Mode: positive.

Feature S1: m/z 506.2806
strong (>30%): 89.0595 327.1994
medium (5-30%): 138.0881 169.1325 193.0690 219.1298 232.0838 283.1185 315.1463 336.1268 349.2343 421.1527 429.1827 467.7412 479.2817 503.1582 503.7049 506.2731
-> C20H44NO13+; most likely C20H40O13 as [M+NH4]+. No structure assigned. A better scan would help confirm this. Estimated probability 0.79. Observed at 2.3 min.
Annotated peaks: 506.2731: C20H44NO13+ precursor; 327.1994: C14H31O8+; 193.0690: C7H13O6+; 89.0595: C4H9O2+
Possible structures for C20H40O13 [M+NH4]+ (probability): OCCOCCOCCOCCOCCOCCOCCOC1OC(CO)C(O)C(O)C1O (in silico): 14%; something else: 86%

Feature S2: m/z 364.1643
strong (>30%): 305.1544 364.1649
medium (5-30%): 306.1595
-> Ion formula C21H22N3O3+; adduct and structure open. A better scan would help confirm this. Observed at 2.4 min.

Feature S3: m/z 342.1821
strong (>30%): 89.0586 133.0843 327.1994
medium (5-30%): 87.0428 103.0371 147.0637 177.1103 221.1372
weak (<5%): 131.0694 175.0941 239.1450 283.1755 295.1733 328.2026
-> Likely magnesium adduct ion: MgC18H28N3S+. Estimated probability 0.64. Observed at 2.4 min.

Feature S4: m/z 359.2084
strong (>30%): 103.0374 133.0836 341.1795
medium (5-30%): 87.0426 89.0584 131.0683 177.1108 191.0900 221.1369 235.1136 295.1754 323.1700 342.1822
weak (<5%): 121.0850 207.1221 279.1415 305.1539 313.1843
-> Likely magnesium adduct ion: MgC17H35O4S+. Estimated probability 0.81. Observed at 2.4 min.

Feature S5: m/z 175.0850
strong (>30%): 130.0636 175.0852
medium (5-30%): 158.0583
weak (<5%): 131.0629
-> C10H11N2O+; most likely C10H10N2O as [M+H]+. No structure assigned. A better scan would help confirm this. Estimated probability 0.70. Observed at 2.4 min.
Annotated peaks: 175.0852: C10H11N2O+ precursor; 158.0583: C10H8NO+ (loss of NH3); 130.0636: C9H8N+ (loss of CH3NO)
Possible structures for C10H10N2O [M+H]+ (probability): indole-3-acetamide, NC(=O)Cc1c[nH]c2ccccc12: 24%; N-(1H-indol-3-ylmethyl)formamide, O=CNCc1c[nH]c2ccccc12: 6%; something else: 70%

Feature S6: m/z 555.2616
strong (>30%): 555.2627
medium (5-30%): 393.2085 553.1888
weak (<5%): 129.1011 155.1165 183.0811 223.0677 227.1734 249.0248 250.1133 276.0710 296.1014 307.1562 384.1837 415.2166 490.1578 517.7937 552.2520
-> Precursor loses C6H10O5 to 393.2085. Formula: undetermined. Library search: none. Observed at 2.4 min.

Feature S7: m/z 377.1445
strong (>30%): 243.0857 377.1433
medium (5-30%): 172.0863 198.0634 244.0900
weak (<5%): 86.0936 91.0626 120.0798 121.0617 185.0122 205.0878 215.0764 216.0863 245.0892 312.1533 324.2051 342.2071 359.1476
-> [M+H]+ of C17H20N4O6; best candidate, uncertain: Riboflavin, Cc1cc2nc3c(=O)[nH]c(=O)nc-3n(CC(O)C(O)C(O)CO)c2cc1C. Class: Pteridines and derivatives. Estimated probability 0.69. Observed at 2.5 min.
Annotated peaks: 377.1433: C17H21N4O6+ precursor; 216.0863: C9H14NO5+; 215.0764: C7H11N4O4+; 198.0634: C11H8N3O+; 120.0798: C8H10N+
Possible structures for C17H20N4O6 [M+H]+ (probability): Riboflavin, Cc1cc2nc3c(=O)[nH]c(=O)nc-3n(CC(O)C(O)C(O)CO)c2cc1C: 69%; Cc1cc2nc(-c3nnco3)c(=O)n(CC(O)C(O)C(O)CO)c2cc1C: 10%; Cc1cc2nc3[nH]c(=O)n(CC(O)C(O)C(O)CO)c(=O)c3nc2cc1C: 8%; Cc1cccc2c1nc1c(=O)n(C)c(=O)nc-1n2CC(O)C(O)C(O)CO: 6%; something else: 7%

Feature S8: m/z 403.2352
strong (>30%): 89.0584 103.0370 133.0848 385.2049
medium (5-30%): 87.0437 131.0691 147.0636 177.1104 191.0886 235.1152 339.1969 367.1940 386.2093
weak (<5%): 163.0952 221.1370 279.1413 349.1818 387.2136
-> Likely magnesium adduct ion: MgC14H36N4O6Na+. Estimated probability 0.73. Observed at 2.5 min.

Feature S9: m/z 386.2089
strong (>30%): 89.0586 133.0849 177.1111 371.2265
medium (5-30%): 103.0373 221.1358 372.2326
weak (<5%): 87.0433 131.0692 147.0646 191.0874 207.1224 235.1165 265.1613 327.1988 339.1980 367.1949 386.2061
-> Likely magnesium adduct ion: MgC13H34N2O9+. Estimated probability 0.74. Observed at 2.6 min.

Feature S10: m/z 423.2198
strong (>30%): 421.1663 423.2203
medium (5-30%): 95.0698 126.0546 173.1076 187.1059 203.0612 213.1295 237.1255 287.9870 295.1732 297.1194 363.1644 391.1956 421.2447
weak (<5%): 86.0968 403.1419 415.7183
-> Tentative composition C26H32ClN2O+. A better scan would help confirm this. Observed at 2.6 min.

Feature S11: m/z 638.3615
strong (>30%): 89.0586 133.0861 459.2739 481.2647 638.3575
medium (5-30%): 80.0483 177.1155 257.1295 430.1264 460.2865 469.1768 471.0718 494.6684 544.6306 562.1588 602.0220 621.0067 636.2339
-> Ion formula C26H56NO16+; adduct and structure open. Class: Organooxygen compounds. A better scan would help confirm this. Estimated probability 0.93. Observed at 2.6 min.
Annotated peaks: 638.3575: C26H56NO16+ precursor; 460.2865: C23H42NO8+; 459.2739: C20H43O11+; 257.1295: C20H17+; 133.0861: C6H13O3+; 89.0586: C4H9O2+

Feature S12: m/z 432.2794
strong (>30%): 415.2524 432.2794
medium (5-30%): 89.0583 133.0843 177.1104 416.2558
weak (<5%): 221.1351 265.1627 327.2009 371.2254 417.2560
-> Likely Nonaethylene glycol, OCCOCCOCCOCCOCCOCCOCCOCCOCCO (C18H38O10, [M+NH4]+). Class: Organooxygen compounds. Estimated probability 0.87. Observed at 2.6 min.
Annotated peaks: 432.2794: C18H42NO10+ precursor; 415.2524: C18H39O10+ (loss of NH3); 221.1351: C10H21O5+ (piece *CCOCCOCCOCCOCCO); 177.1104: C8H17O4+ (piece *CCOCCOCCOCCO); 133.0843: C6H13O3+ (piece *CCOCCOCCO); 89.0583: C4H9O2+ (piece *CCOCCO)
Possible structures for C18H38O10 [M+NH4]+ (probability): Nonaethylene glycol, OCCOCCOCCOCCOCCOCCOCCOCCOCCO: 87%; something else: 13%

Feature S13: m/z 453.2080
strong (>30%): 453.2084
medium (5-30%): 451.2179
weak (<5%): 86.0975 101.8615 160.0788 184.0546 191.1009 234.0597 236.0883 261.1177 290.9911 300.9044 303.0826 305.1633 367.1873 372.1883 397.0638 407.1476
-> Tentative composition C24H31F2O6+. A better scan would help confirm this. Observed at 2.6 min.

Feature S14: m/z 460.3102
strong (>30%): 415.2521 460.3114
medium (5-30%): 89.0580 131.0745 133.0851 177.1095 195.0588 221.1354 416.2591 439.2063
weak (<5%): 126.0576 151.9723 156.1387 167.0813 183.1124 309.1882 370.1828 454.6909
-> C20H46NO10+; most likely C20H42O10 as [M+NH4]+. No structure assigned. Class: Organooxygen compounds. A better scan would help confirm this. Estimated probability 0.83. Observed at 2.6 min.
Annotated peaks: 460.3114: C20H46NO10+ precursor; 415.2521: C18H39O10+ (loss of C2H7N); 221.1354: C10H21O5+; 177.1095: C8H17O4+; 133.0851: C6H13O3+; 89.0580: C4H9O2+
Possible structures for C20H42O10 [M+NH4]+ (probability): PEG-10EO, CCOCCOCCOCCOCCOCCOCCOCCOCCOCCO: 44%; something else: 56%

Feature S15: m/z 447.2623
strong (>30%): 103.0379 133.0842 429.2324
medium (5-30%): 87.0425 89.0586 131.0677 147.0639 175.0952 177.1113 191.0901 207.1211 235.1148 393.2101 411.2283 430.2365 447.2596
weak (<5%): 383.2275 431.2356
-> Small ions: 89.0586 C4H9O2+, 87.0425 C4H7O2+. Possible markers: 89.0586 (polyethylene glycol unit). Formula: undetermined. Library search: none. Observed at 2.7 min.

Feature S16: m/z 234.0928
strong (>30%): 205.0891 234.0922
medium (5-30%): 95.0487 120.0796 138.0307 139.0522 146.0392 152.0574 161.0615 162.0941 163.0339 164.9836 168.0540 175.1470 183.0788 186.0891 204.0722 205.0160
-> Precursor loses CH4S to 186.0891. Formula: undetermined. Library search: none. Observed at 2.7 min.

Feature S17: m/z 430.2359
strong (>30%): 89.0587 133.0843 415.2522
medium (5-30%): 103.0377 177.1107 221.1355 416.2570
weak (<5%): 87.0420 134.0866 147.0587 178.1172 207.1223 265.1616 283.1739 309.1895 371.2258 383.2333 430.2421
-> Small ions: 103.0377 C4H7O3+, 89.0587 C4H9O2+. Possible markers: 89.0587 (polyethylene glycol unit). Formula: undetermined. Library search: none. Observed at 2.7 min.

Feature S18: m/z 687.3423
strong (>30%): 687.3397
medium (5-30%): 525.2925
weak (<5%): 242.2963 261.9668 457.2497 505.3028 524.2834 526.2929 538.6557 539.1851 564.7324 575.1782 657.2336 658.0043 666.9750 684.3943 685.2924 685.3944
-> Tentative composition C28H56NaO17+. A better scan would help confirm this. Observed at 2.7 min.

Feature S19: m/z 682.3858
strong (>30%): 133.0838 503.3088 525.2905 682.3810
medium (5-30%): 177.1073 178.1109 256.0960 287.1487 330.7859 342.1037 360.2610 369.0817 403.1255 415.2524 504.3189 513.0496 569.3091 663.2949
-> Ion formula C28H60NO17+; adduct and structure open. A better scan would help confirm this. Observed at 2.7 min.

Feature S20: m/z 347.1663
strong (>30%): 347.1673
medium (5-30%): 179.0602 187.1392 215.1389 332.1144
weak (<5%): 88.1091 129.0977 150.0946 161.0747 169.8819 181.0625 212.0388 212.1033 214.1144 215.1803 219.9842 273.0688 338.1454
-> Ion formula C14H28NaO8+; adduct and structure open. This ion alone may not settle the call. Observed at 2.7 min.

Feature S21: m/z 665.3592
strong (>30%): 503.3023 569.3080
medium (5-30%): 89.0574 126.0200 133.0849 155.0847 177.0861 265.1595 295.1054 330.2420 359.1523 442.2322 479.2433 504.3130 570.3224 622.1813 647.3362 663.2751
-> C28H57O17+; most likely C28H56O17 as [M+H]+. No structure assigned. A better scan would help confirm this. Estimated probability 0.74. Observed at 2.7 min.
Annotated peaks: 647.3362: C28H55O16+ (loss of H2O); 569.3080: C26H49O13+ (loss of C2H8O4); 503.3023: C22H47O12+; 359.1523: C13H27O11+; 295.1054: C22H15O+; 265.1595: C12H25O6+; 155.0847: C12H11+; 133.0849: C6H13O3+; 89.0574: C4H9O2+
Possible structures for C28H56O17 [M+H]+ (probability): OCCOCCOCCOCCOCCOCCOCCOCCOCCOCCOCCOC1OC(CO)C(O)C(O)C1O (in silico): 16%; something else: 84%

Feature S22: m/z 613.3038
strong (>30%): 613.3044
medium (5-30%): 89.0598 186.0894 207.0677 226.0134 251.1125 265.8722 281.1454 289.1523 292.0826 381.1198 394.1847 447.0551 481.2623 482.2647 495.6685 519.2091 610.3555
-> Tentative composition C25H50NaO15+. This ion alone may not settle the call. Observed at 2.7 min.

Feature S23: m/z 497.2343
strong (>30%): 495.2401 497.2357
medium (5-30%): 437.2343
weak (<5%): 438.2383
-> Tentative composition C20H42KO11+. This ion alone may not settle the call. Much of the strong signal is not assigned to this ion. Observed at 2.7 min.

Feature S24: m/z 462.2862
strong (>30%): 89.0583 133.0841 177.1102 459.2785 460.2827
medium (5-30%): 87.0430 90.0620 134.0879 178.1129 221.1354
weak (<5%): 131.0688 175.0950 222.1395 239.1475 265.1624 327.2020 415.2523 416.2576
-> C19H44NO11+; most likely C19H40O11 as [M+NH4]+. No structure assigned. A better scan would help confirm this. Estimated probability 0.86. Observed at 2.7 min.
Annotated peaks: 221.1354: C10H21O5+; 177.1102: C8H17O4+; 133.0841: C6H13O3+; 89.0583: C4H9O2+; 87.0430: C4H7O2+
Possible structures for C19H40O11 [M+NH4]+ (probability): OCCOCCOCCOCCOCCOCCOCCOCCOCCOCO: 23%; COC(O)COCCOCCOCCOCCOCCOCCOCCOCCO: 3%; something else: 74%

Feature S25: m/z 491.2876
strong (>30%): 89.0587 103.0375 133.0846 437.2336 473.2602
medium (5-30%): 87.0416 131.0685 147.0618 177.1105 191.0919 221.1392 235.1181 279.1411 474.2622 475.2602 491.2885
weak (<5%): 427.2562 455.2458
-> Tentative composition C28H44O5P+. This spectrum alone may not be enough to confirm it. Observed at 2.8 min.

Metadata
Species: Homo sapiens
MS platform: maXis
Study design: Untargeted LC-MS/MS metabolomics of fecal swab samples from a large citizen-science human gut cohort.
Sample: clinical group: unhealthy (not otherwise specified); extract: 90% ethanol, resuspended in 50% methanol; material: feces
Title: AmericanGut3K dataset
